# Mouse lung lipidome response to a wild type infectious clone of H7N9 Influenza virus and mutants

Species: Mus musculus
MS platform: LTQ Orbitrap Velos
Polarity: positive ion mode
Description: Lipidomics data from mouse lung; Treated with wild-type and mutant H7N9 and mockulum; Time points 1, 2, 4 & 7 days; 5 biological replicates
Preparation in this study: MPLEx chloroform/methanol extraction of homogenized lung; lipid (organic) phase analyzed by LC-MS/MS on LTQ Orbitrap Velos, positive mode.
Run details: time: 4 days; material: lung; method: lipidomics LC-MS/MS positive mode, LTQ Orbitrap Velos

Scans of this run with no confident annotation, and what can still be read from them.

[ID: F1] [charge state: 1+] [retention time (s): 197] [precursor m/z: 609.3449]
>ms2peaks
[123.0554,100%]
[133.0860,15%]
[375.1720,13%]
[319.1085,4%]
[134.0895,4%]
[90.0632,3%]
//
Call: Low-mass fragments fit 133.0860 C6H13O3+, 123.0554 C6H7N2O+. Often a marker: 133.0860 (polyethylene glycol unit); isomers are possible.

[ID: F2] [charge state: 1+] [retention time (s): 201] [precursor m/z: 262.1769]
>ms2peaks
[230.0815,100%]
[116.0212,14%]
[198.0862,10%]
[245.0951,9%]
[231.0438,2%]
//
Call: Ion formula probably C11H24N3O4+. This scan alone may not settle the call. Much of the strong signal is not assigned to this ion.

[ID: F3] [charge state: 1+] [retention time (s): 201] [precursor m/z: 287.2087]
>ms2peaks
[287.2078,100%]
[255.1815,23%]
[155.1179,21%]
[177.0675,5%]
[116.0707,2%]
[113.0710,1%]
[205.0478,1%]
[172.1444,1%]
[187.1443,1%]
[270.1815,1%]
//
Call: Ranked ion formulas (unconfirmed): C13H27N4O3+ (score 0.61, explains 82%). The first would be C13H26N4O3 as [M+H]+. If C13H27N4O3+: main product ions: 255.1815 C12H23N4O2+, 155.1179 C8H15N2O+, 116.0707 C5H10NO2+, 113.0710 C5H9N2O+.

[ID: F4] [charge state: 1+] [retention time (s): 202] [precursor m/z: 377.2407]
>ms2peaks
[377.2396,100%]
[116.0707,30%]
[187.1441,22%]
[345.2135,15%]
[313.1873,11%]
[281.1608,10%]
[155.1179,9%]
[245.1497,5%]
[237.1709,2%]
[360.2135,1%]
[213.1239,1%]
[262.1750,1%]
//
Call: Tentatively COC(=O)NCCCNCCCCN(CCCNC(=O)OC)C(=O)OC (C16H32N4O6, [M+H]+).
Annotated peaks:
116.0707 C5H10NO2+
155.1179 C8H15N2O+
187.1441 C9H19N2O2+
245.1497 C11H21N2O4+
281.1608 C13H21N4O3+
313.1873 C14H25N4O4+
345.2135 C15H29N4O5+
360.2135 C16H30N3O6+
377.2396 precursor
Structure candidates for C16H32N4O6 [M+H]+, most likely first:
0.70 COC(=O)NCCCNCCCCN(CCCNC(=O)OC)C(=O)OC
0.30 none of these

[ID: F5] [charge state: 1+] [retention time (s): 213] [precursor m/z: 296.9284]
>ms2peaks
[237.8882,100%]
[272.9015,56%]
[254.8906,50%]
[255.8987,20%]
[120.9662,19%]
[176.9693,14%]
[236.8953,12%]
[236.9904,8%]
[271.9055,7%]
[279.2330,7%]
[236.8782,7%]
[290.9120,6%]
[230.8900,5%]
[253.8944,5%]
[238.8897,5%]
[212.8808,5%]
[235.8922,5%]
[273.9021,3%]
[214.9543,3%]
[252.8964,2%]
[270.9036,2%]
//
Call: Reads as inorganic or metal-containing ion.

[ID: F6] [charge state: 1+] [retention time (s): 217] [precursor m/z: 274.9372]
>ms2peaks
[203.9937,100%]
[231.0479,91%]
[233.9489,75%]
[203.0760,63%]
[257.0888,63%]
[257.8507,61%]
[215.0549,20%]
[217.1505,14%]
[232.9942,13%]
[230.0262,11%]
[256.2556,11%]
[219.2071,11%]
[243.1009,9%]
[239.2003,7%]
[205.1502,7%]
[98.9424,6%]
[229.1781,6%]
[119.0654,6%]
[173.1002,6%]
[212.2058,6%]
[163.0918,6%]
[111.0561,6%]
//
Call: Reads as inorganic or metal-containing ion. This scan alone may not settle the call.

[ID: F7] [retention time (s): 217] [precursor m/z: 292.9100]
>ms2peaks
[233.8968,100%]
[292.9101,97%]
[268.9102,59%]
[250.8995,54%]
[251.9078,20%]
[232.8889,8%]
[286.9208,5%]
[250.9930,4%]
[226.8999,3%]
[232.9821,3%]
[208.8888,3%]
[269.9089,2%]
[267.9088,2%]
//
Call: Reads as inorganic or metal-containing ion.

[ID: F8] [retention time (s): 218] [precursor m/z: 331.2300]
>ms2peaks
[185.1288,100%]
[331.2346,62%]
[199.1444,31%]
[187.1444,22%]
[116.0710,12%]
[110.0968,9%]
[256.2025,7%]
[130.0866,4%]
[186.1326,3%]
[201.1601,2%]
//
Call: Low-mass fragments fit 116.0710 C5H10NO2+, 110.0968 C7H12N+.

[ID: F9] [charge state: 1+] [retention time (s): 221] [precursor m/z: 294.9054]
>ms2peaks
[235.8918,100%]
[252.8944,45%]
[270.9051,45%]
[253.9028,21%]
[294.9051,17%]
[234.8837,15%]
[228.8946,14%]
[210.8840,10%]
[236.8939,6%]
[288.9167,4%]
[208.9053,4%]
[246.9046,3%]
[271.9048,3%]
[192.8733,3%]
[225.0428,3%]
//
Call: Neutral losses: C2H2O to 252.8944, C2H4O2 to 234.8837.

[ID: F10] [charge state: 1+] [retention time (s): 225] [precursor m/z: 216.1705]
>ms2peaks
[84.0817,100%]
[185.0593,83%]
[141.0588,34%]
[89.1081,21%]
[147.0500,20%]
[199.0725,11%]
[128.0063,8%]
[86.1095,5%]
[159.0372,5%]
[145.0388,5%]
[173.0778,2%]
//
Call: Ion formula C10H22N3O2+; adduct and structure open. This scan alone may not settle the call. Much of the strong signal is not assigned to this ion.

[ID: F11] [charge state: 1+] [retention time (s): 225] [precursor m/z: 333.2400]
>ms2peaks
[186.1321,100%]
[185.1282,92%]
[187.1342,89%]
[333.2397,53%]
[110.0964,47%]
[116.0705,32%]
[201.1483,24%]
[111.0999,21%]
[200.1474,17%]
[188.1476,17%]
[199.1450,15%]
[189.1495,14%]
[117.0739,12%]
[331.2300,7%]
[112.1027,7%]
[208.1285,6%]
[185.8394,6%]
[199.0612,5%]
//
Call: Low-mass fragments fit 116.0705 C5H10NO2+, 110.0964 C7H12N+.

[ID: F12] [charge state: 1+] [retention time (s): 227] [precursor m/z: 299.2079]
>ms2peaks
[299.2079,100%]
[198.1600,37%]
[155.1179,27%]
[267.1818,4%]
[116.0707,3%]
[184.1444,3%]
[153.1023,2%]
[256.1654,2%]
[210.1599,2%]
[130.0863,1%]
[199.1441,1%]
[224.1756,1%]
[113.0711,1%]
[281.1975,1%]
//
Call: Ranked ion formulas (unconfirmed): C14H27N4O3+ (score 0.84, explains 100%). The first would be C14H26N4O3 as [M+H]+. If C14H27N4O3+: assigned ions: 267.1818 C13H23N4O2+, 256.1654 C12H22N3O3+, 210.1599 C11H20N3O+, 198.1600 C10H20N3O+, 184.1444 C9H18N3O+, 155.1179 C8H15N2O+, 153.1023 C8H13N2O+, 116.0707 C5H10NO2+. Neutral losses: CH4O to 267.1818.

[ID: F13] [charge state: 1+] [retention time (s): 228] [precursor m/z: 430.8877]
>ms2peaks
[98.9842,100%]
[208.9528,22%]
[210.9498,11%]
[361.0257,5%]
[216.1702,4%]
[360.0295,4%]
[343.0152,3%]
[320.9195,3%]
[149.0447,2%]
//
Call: Reads as inorganic or metal-containing ion.

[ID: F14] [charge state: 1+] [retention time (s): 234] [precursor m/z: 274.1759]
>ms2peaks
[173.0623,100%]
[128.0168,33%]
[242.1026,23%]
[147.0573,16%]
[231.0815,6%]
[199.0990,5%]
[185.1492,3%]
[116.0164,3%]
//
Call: Ion formula probably C12H24N3O4+. This scan alone may not settle the call. Much of the strong signal is not assigned to this ion.

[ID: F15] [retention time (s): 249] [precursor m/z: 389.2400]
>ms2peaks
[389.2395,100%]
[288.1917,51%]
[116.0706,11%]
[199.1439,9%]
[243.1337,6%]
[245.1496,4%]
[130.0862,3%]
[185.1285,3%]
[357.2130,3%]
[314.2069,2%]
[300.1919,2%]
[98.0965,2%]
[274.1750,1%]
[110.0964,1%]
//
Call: Low-mass fragments fit 130.0862 C6H12NO2+, 116.0706 C5H10NO2+.

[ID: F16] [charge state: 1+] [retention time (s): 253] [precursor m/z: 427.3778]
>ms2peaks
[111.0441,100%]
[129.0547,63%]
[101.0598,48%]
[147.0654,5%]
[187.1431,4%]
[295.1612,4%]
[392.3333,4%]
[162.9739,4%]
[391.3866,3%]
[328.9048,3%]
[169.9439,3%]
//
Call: Ion C26H51O4+, likely [M+H]+ of C26H50O4; structure open. Class: Fatty Acyls.
Annotated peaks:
101.0598 C5H9O2+
111.0441 C6H7O2+
129.0547 C6H9O3+
147.0654 C6H11O4+
Structure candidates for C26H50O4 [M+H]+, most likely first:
0.21 bis(8-methylnonyl) hexanedioate, CC(C)CCCCCCCOC(=O)CCCCC(=O)OCCCCCCCC(C)C
0.08 didecyl hexanedioate, CCCCCCCCCCOC(=O)CCCCC(=O)OCCCCCCCCCC
0.03 bis(5-methyl-2-propan-2-ylhexyl) hexanedioate, CC(C)CCC(COC(=O)CCCCC(=O)OCC(CCC(C)C)C(C)C)C(C)C
0.68 none of these

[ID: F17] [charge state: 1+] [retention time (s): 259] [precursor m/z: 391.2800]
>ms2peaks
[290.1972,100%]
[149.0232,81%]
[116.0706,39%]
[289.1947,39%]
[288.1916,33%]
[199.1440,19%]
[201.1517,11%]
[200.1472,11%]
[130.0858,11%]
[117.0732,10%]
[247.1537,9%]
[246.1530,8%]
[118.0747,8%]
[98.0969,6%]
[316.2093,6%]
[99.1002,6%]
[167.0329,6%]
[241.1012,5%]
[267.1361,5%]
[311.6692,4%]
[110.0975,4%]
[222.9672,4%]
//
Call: Low-mass fragments fit 116.0706 C5H10NO2+, 98.0969 C6H12N+.

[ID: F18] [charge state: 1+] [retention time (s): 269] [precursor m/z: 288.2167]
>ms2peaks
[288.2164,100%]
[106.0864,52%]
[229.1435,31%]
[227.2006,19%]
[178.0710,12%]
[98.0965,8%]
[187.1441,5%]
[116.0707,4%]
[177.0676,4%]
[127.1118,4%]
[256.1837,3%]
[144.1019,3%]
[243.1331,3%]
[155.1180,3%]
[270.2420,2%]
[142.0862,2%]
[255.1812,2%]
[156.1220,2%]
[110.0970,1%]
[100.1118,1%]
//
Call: Ion formula probably C15H30NO4+. This scan alone may not settle the call.
Annotated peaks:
98.0965 C6H12N+
106.0864 C4H12NO2+
116.0707 C5H10NO2+
127.1118 C8H15O+
142.0862 C7H12NO2+
144.1019 C7H14NO2+
227.2006 C14H27O2+
229.1435 C12H21O4+
288.2164 precursor

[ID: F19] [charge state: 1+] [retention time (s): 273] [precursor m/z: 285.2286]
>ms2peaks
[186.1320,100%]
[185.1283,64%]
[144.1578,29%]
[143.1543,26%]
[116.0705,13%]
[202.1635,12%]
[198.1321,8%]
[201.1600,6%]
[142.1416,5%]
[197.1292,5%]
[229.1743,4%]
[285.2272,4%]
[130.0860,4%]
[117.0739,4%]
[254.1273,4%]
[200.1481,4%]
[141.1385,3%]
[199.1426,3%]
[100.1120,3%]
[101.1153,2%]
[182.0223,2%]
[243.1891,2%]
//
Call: Low-mass fragments fit 143.1543 C8H19N2+, 116.0705 C5H10NO2+.

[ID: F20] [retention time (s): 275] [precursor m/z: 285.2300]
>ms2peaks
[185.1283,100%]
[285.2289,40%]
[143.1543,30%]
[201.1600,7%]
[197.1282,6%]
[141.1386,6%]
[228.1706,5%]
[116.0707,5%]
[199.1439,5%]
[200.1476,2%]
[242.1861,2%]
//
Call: Low-mass fragments fit 143.1543 C8H19N2+, 141.1386 C8H17N2+.

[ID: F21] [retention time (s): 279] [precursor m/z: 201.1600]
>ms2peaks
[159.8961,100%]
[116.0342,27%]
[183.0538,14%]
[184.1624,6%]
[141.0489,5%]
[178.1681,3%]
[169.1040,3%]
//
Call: Ion formula probably C10H21N2O2+. This scan alone may not settle the call. Much of the strong signal is not assigned to this ion.

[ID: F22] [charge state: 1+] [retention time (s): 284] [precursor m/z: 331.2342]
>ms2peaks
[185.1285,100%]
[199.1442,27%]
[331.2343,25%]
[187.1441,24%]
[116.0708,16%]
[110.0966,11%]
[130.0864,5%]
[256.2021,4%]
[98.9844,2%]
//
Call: Ranked ion formulas (unconfirmed): C15H31N4O4+ (score 0.43, explains 96%). Low-mass fragments fit 116.0708 C5H10NO2+, 110.0966 C7H12N+.
